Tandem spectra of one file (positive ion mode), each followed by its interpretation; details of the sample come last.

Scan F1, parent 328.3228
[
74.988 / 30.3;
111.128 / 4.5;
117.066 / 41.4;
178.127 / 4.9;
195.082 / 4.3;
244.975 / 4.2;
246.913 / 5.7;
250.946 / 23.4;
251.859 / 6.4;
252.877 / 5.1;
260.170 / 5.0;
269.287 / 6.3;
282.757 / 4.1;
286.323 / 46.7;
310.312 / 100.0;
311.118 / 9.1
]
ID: Ion formula C20H42NO2+; adduct and structure open. Observed at 11.9 min.

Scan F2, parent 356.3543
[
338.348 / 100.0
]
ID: Ion formula C22H46NO2+; adduct and structure open. Observed at 11.8 min.

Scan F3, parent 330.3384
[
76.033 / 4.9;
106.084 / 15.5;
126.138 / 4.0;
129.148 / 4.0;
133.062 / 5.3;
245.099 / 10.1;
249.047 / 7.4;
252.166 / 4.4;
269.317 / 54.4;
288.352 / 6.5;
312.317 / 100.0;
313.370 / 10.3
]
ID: Best ion formula, uncertain: C20H44NO2+. Much of the strong signal is not assigned to this ion. Observed at 12.1 min.

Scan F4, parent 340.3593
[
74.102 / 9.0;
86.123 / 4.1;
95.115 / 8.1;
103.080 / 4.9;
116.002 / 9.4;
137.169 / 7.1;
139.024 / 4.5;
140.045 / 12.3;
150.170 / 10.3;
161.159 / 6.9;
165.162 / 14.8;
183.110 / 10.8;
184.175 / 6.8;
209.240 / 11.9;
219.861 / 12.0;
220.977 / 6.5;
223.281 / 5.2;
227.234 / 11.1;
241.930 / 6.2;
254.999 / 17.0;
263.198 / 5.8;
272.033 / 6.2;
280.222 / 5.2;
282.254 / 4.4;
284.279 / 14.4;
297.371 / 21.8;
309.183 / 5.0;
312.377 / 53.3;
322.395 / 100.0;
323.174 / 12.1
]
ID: Best ion formula, uncertain: C22H46NO+. This scan alone may not settle the call. Much of the strong signal is not assigned to this ion. Observed at 11.8 min.

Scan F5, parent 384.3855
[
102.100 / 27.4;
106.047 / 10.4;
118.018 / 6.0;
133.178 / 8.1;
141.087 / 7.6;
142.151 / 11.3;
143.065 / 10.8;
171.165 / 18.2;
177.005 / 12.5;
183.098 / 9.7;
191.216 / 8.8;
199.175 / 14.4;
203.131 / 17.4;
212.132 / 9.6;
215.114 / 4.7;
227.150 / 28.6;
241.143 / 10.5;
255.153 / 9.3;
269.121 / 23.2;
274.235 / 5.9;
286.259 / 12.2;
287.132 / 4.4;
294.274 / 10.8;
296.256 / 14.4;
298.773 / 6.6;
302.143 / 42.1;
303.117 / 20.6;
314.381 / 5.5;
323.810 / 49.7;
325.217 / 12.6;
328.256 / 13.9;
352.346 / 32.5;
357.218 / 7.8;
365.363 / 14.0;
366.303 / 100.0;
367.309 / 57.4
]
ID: Best ion formula, uncertain: C24H50NO2+. Much of the strong signal is not assigned to this ion. Observed at 11.9 min.

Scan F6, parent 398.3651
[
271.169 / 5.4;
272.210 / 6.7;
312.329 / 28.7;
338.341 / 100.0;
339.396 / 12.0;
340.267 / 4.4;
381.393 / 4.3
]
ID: Best ion formula, uncertain: C24H48NO3+. This scan alone may not settle the call. Observed at 11.8 min.

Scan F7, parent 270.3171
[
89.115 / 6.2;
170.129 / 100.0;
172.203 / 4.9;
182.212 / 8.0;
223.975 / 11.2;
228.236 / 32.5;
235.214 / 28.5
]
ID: Ion formula C18H40N+; adduct and structure open. Much of the strong signal is not assigned to this ion. Observed at 12.3 min.

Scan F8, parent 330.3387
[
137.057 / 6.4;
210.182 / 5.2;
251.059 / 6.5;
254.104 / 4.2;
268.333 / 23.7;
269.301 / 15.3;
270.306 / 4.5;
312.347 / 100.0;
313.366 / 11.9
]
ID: Best ion formula, uncertain: C20H44NO2+. Much of the strong signal is not assigned to this ion. Observed at 11.6 min.

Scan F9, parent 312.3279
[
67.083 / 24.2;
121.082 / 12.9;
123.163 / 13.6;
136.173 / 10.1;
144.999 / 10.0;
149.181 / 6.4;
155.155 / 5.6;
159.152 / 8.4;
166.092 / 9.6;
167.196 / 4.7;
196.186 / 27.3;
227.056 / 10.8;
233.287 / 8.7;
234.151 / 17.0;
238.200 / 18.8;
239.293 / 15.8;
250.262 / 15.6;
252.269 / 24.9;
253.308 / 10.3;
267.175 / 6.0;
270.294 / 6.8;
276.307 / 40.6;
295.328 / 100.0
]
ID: Best ion formula, uncertain: C20H42NO+. Much of the strong signal is not assigned to this ion. Observed at 11.7 min.

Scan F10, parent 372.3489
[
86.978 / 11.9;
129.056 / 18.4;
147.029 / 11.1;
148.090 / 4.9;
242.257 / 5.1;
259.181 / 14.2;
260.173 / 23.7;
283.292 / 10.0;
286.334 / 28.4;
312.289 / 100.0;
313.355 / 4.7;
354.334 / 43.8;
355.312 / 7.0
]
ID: Best ion formula, uncertain: C22H46NO3+. Observed at 11.9 min.

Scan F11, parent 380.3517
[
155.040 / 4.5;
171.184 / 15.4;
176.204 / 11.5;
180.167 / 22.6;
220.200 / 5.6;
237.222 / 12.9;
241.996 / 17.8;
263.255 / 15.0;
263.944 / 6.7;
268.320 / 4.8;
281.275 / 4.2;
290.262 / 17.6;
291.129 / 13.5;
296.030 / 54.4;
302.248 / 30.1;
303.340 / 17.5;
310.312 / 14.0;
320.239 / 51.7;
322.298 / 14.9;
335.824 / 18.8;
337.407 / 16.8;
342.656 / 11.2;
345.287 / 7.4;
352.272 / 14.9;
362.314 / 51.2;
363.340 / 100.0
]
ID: Ion formula C22H47NNaO2+; adduct and structure open. This ion alone may not settle the call. Much of the strong signal is not assigned to this ion. Observed at 12.1 min.

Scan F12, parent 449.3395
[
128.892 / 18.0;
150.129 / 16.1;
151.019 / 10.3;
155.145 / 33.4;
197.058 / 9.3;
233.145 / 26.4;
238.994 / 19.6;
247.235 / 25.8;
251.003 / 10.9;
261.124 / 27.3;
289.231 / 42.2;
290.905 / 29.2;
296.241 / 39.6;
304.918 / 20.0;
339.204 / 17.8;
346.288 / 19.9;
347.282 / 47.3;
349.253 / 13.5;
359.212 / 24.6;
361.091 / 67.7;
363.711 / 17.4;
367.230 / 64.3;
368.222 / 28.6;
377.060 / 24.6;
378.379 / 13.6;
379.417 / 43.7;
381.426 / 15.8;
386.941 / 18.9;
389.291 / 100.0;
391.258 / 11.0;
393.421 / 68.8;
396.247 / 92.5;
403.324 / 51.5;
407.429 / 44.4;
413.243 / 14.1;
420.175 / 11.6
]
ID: Best ion formula, uncertain: C26H45N2O4+. This scan alone may not settle the call. Much of the strong signal is not assigned to this ion. Observed at 11.9 min.

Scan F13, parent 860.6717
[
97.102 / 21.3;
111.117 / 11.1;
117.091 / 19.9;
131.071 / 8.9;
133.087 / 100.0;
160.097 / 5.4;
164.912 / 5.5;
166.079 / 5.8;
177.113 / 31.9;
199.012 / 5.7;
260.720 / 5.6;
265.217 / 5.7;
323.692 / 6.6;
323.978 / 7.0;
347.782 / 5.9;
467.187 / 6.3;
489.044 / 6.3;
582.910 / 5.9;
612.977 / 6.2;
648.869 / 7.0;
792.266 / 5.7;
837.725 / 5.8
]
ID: [M+NH4]+ of C44H90O14; a weak lead is CCCCCCCCCCCCCCCCCCOCCOCCOCCOCCOCCOCCOCCOCCOCCOCCOCCOCCOCCO or something close to it. Class: Organooxygen compounds. Estimated probability 0.51. Observed at 11.7 min.
Peak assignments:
97.102 = C7H13+
111.117 = C8H15+
117.091 = C6H13O2+
131.071 = C6H11O3+
133.087 = C6H13O3+
160.097 = C7H14NO3+
177.113 = C8H17O4+
265.217 = C17H29O2+
Structure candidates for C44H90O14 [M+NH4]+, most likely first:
51% CCCCCCCCCCCCCCCCCCOCCOCCOCCOCCOCCOCCOCCOCCOCCOCCOCCOCCOCCO
49% none of these

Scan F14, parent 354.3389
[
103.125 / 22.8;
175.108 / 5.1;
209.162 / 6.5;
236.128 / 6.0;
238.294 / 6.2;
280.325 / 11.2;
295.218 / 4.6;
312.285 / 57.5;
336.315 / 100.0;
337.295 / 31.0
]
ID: Best ion formula, uncertain: C22H44NO2+. This scan alone may not settle the call. Much of the strong signal is not assigned to this ion. Observed at 11.7 min.

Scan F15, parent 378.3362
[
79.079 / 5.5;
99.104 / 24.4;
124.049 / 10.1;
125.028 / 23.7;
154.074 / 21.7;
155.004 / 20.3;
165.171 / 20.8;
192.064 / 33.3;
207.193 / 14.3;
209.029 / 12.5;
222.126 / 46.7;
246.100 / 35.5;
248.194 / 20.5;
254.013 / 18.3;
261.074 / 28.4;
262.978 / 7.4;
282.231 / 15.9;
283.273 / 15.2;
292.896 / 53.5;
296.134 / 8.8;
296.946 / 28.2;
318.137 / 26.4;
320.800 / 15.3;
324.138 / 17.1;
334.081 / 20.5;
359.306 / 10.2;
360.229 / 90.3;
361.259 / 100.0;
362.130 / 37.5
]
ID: Ion formula C22H45NNaO2+; adduct and structure open. This ion alone may not settle the call. Much of the strong signal is not assigned to this ion. Observed at 12.2 min.

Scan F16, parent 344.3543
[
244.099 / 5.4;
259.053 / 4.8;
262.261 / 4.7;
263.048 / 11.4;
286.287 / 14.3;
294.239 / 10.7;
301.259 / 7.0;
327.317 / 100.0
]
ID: Best ion formula, uncertain: C21H46NO2+. Much of the strong signal is not assigned to this ion. Observed at 11.6 min.

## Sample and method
Species: Homo sapiens
Instrument: LTQ Orbitrap Velos
Strain: HEK293T
Material: cells
Time: 48 h
Treatment: viral protein orf7a plasmid
Study: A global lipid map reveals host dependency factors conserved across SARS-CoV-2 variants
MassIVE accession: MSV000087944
